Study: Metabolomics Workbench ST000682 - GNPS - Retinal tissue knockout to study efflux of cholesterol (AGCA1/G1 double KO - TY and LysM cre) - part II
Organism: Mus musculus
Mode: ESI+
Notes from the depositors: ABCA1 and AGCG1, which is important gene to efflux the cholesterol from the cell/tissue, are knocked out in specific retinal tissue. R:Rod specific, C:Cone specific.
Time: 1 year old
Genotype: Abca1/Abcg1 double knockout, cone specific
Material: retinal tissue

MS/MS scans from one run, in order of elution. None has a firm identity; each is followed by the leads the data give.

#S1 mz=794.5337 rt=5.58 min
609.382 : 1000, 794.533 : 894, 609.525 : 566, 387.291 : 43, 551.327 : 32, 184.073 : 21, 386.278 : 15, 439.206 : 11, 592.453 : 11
Best ion formula, uncertain: C44H77NO9P+. Estimated probability 0.63.
Annotated peaks: 387.291 C25H39O3+; 609.382 C33H56NO7P+•; 794.533 C44H77NO9P+ precursor

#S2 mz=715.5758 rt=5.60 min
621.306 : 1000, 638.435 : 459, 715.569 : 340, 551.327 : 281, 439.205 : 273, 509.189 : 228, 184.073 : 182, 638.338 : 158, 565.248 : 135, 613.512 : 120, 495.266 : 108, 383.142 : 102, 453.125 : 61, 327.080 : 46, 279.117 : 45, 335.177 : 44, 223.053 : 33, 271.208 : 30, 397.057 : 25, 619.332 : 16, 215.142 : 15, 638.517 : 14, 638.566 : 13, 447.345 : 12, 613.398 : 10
Best ion formula, uncertain: C40H80N2O6P+. Some main peaks are unassigned, so the spectrum may be mixed.

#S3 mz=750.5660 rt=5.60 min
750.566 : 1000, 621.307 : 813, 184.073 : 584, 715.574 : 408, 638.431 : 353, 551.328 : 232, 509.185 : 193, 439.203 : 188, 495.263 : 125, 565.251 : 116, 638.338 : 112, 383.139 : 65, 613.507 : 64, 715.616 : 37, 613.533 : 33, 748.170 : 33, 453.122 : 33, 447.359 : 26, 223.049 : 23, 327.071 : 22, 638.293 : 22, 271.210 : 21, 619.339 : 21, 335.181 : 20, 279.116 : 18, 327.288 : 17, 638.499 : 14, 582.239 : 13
Best ion formula, uncertain: C40H81NO9P+. Some main peaks are unassigned, so the spectrum may be mixed.

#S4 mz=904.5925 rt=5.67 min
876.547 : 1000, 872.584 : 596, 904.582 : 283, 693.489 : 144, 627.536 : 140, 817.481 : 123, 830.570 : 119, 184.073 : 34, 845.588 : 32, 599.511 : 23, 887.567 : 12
Best ion formula, uncertain: C47H87NO13P+.

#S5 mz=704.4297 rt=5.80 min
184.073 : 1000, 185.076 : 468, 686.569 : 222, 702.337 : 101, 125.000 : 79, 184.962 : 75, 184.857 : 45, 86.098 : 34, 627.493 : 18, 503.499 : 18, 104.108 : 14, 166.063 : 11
Best ion formula, uncertain: C39H63NO8P+. Estimated probability 0.65.
Annotated peaks: 125.000 C2H6O4P+; 184.073 C5H15NO4P+

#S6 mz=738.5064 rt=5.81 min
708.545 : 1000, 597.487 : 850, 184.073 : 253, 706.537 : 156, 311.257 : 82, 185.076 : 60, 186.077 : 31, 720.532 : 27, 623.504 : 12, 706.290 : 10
The ion is C41H73NO8P+.

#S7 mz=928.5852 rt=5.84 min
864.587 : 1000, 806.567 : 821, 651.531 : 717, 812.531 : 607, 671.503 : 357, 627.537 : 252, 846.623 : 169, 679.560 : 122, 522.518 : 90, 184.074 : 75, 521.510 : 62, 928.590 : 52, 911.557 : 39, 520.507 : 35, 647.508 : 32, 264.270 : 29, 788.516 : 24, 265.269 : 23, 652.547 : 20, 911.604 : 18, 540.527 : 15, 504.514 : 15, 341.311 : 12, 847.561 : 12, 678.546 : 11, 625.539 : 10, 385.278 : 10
Best ion formula, uncertain: C49H87NO13P+. Estimated probability 0.87.
Annotated peaks: 184.074 C5H15NO4P+; 521.510 C38H65+; 627.537 C41H71O4+; 671.503 C38H72O7P+; 928.590 C49H87NO13P+ precursor

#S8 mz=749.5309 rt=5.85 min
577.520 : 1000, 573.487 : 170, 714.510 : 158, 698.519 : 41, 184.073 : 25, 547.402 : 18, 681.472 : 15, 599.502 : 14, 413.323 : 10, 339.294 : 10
Ion C40H78O10P+, likely [M+H]+ of C40H77O10P; structure open. Likely class: Glycerophospholipids. This scan alone may not settle the call. Estimated probability 0.80.
Annotated peaks: 573.487 C37H65O4+; 577.520 C37H69O4+

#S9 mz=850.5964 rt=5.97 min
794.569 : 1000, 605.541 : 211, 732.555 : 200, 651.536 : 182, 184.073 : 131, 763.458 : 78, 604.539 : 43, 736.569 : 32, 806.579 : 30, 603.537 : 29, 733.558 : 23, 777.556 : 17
Tentatively the lipid PC 40:6;O (C48H84NO9P, [M+H]+). Estimated probability 0.59.
Annotated peaks: 184.073 C5H15NO4P+; 794.569 C45H81NO8P+ (C3H4O lost)

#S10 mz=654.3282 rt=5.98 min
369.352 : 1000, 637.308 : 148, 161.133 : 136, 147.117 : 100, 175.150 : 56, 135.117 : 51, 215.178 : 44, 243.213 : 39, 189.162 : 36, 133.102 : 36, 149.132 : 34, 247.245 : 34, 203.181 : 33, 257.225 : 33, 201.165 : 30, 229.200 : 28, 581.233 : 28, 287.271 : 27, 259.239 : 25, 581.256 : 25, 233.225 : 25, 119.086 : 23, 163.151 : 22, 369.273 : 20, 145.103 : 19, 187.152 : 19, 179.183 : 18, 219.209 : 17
Fragments with one fitting formula: 161.133 C12H17+, 147.117 C11H15+, 135.117 C10H15+.

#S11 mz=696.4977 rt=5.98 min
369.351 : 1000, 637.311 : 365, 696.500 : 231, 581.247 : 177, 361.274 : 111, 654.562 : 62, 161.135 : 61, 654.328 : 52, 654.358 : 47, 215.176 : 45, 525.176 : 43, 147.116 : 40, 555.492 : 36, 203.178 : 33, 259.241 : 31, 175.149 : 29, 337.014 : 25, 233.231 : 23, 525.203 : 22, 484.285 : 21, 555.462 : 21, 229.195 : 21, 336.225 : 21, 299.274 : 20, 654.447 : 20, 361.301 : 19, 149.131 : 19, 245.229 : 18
Tentatively the lipid PE 34:3 (C39H72NO8P, [M+H-H2O]+). Estimated probability 0.58.
Annotated peaks: 361.274 C23H37O3+; 369.351 C27H45+; 696.500 C39H71NO7P+ precursor

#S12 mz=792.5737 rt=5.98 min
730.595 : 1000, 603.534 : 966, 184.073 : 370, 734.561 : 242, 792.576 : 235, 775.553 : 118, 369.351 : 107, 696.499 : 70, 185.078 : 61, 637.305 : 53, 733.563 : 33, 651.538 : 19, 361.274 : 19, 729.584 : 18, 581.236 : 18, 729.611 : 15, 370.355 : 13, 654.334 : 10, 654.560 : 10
Best ion formula, uncertain: C42H83NO10P+. This scan alone may not settle the call. Estimated probability 0.72.
Annotated peaks: 184.073 C5H15NO4P+; 369.351 C27H45+; 603.534 C39H71O4+; 696.499 C39H71NO7P+ (C3H12O3 lost); 775.553 C42H80O10P+ (NH3 lost); 792.576 C42H83NO10P+ precursor

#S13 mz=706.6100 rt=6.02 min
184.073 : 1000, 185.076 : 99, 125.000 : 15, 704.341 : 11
Probably PC O-32:0, C40H84NO6P, as [M+H]+. Estimated probability 0.72.
Annotated peaks: 184.073 C5H15NO4P+

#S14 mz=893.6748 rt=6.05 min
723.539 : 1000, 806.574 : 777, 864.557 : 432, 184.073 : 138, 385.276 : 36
Best ion formula, uncertain: C51H94N2O8P+.
Annotated peaks: 184.073 C5H15NO4P+; 723.539 C41H76N2O6P+; 806.574 C46H81NO8P+ (C5H13N lost)

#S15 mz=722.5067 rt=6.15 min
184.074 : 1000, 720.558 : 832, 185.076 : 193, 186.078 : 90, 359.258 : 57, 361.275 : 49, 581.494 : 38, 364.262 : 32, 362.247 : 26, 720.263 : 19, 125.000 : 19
Best ion formula, uncertain: C41H73NO7P+.
